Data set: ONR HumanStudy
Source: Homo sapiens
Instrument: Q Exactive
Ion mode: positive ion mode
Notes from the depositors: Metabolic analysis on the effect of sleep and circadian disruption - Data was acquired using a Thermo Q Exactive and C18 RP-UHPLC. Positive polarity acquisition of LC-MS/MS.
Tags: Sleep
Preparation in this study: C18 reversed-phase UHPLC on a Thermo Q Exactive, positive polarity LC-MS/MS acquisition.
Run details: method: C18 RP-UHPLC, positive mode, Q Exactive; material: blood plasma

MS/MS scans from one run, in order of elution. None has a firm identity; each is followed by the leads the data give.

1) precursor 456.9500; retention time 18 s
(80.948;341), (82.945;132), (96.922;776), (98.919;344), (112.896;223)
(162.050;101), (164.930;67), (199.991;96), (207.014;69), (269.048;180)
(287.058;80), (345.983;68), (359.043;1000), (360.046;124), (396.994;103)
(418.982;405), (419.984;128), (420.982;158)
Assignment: Likely inorganic or metal-containing ion. (p = 0.80)

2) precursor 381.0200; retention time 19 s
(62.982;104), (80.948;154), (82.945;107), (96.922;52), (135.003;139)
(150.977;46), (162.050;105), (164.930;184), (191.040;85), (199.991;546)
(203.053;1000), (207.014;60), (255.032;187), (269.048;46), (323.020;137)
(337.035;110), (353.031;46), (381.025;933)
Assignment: Ranked ion formulas (unconfirmed): C15H13N2O6S2+ 0.20. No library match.

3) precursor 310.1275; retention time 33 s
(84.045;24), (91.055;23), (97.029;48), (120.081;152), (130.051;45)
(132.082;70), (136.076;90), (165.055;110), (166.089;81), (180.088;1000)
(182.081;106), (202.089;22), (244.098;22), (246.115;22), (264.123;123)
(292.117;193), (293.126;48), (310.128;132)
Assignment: Neutral losses: H2O to 292.117, CH2O2 to 264.123. Low-mass fragments fit 136.076 C8H10NO+, 120.081 C8H10N+. No formula scored well. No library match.

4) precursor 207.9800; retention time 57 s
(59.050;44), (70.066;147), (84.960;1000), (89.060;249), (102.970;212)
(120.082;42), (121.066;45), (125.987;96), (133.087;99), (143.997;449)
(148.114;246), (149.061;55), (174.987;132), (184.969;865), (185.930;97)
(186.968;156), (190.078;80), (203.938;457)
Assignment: Likely inorganic or metal-containing ion. (p = 0.80)

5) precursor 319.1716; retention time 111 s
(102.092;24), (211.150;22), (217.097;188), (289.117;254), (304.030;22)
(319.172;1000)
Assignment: Composition C13H28NaO7+; not identified further. Another ion of the same compound would help confirm this.

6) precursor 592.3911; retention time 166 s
(63.056;53), (87.044;117) <C4H7O2+>, (89.060;1000) <C4H9O2+>, (100.911;61), (125.120;58)
(133.086;640) <C6H13O3+>, (137.061;60), (139.080;71)
Assignment: Ion C26H58NO13+, likely [M+NH4]+ of C26H54O13; structure open. Likely class: Organooxygen compounds. (p = 0.80).
Ranked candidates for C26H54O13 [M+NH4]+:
- CCOCCOCCOCCOCCOCCOCCOCCOCCOCCOCCOCCOCCO 0.16
- OCCOCCOCCOCCOCCOCCCCOCCOCCOCCOCCOCCOCCO 0.09
- none of these 0.75

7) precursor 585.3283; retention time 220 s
(104.099;64), (126.023;272), (131.111;53), (145.102;81) <C11H13+>, (149.132;60) <C11H17+>
(159.119;97), (161.134;100), (201.783;65), (275.795;62), (320.135;70)
(337.258;84) <C17H37O6+>, (355.262;1000) <C24H35O2+>, (356.271;138) <C24H36O2+•>, (372.267;73), (373.274;447) <C24H37O3+>
(374.280;96), (407.755;61), (444.546;72)
Assignment: [M+H]+ of C30H48O11; probably Cholic acid glucuronide, CC(CCC(=O)O)C1CCC2C3C(O)CC4CC(OC5OC(C(=O)O)C(O)C(O)C5O)CCC4(C)C3CC(O)C12C or a near isomer. Likely class: Steroids and steroid derivatives. (p = 0.70)

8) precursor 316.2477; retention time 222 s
(57.895;26), (60.082;102) <C3H10N+>, (66.986;20), (71.086;55) <C5H11+>, (85.028;1000) <C4H5O2+>
(86.032;44), (102.092;41) <C5H12NO+>, (104.016;24), (119.087;28), (129.092;30)
(134.861;27), (145.914;31), (248.904;28), (257.178;63), (296.839;26)
(299.142;31), (302.987;27), (316.246;398) <C17H34NO4+ precursor>
Assignment: Composition C17H34NO4+; not identified further. Likely class: Fatty Acyls. A better scan would help confirm this. (p = 0.98)

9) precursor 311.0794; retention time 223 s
(57.071;58) <C4H9+>, (58.021;47), (73.029;104) <C3H5O2+>, (81.016;59), (92.050;54) <C6H6N+>
(108.045;251) <C6H6NO+>, (121.103;56), (123.082;67), (149.061;93) <C9H9O2+>, (156.011;494) <C6H6NO2S+>
(156.077;486) <C6H10N3O2+>, (226.957;117), (248.904;114), (256.148;73), (266.915;62)
(311.079;1000) <C12H15N4O4S+ precursor>
Assignment: Tentatively Sulfadimethoxine, COc1cc(NS(=O)(=O)c2ccc(N)cc2)nc(OC)n1 (C12H14N4O4S, [M+H]+). Likely class: Benzene and substituted derivatives. (p = 0.53).
Ranked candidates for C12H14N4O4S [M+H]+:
- Sulfadimethoxine, COc1cc(NS(=O)(=O)c2ccc(N)cc2)nc(OC)n1 0.53
- sulphamoprine, COc1cc(OC)nc(NS(=O)(=O)c2ccc(N)cc2)n1 0.26
- Sulfadoxine, COc1ncnc(NS(=O)(=O)c2ccc(N)cc2)c1OC 0.09
- none of these 0.12

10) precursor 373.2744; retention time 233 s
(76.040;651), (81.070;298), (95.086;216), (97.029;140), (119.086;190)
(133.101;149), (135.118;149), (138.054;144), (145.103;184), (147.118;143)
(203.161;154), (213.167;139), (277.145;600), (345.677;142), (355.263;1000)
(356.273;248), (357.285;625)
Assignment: Composition C24H37O3+; not identified further.

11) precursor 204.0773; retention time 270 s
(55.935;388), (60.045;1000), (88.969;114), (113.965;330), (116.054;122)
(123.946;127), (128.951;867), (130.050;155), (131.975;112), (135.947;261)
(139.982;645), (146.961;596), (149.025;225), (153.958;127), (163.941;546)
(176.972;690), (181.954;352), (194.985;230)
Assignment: Low-mass fragments fit 60.045 C2H6NO+. No formula scored well. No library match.

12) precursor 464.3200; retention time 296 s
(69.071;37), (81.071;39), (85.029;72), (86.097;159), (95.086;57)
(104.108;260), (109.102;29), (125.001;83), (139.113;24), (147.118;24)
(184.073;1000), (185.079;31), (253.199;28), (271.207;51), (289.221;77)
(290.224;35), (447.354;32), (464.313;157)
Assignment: Low-mass fragments fit 104.108 C5H14NO+, 95.086 C7H11+, 86.097 C5H12N+, 85.029 C4H5O2+. No formula scored well. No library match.

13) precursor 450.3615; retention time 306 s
(60.081;233) <C3H10N+>, (67.055;187) <C5H7+>, (69.070;67) <C5H9+>, (81.071;226) <C6H9+>, (83.086;65) <C6H11+>
(85.028;1000) <C4H5O2+>, (95.086;214) <C7H11+>, (104.108;34), (109.102;112) <C8H13+>, (123.118;59) <C9H15+>
(135.118;35), (141.884;37), (144.104;37), (184.076;197) <C12H10NO+>, (214.860;35)
(369.161;58), (447.353;40), (450.357;786) <C27H48NO4+ precursor>
Assignment: Ion C27H48NO4+, likely [M]+ of C27H48NO4; structure open. (p = 0.76)

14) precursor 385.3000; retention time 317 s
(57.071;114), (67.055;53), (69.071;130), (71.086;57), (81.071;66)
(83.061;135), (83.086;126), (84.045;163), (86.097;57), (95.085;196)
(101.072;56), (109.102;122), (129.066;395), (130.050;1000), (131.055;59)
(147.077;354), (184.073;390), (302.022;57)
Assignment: Low-mass fragments fit 130.050 C5H8NO3+, 109.102 C8H13+, 101.072 C4H9N2O+, 95.085 C7H11+, 86.097 C5H12N+, 84.045 C4H6NO+, 83.086 C6H11+, 83.061 C4H7N2+, 81.071 C6H9+, 71.086 C5H11+, 69.071 C5H9+, 67.055 C5H7+, 57.071 C4H9+. No formula scored well. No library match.

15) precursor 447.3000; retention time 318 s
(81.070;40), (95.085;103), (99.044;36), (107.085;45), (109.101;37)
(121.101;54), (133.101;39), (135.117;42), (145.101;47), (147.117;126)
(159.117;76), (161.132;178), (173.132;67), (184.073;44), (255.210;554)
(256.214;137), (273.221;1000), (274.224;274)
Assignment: Low-mass fragments fit 173.132 C13H17+, 161.132 C12H17+, 159.117 C12H15+, 147.117 C11H15+, 121.101 C9H13+, 95.085 C7H11+. No formula scored well. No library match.
